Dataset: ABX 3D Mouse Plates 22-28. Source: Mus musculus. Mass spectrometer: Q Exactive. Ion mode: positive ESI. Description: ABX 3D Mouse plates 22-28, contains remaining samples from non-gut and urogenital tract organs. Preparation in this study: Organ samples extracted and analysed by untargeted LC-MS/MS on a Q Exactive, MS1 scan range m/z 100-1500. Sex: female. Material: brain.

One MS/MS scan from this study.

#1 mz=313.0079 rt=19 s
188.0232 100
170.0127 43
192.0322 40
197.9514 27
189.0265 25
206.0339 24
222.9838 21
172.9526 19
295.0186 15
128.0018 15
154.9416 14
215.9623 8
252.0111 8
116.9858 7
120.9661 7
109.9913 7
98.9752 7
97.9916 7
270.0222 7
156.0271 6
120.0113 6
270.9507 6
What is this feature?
Likely metal adduct ion.
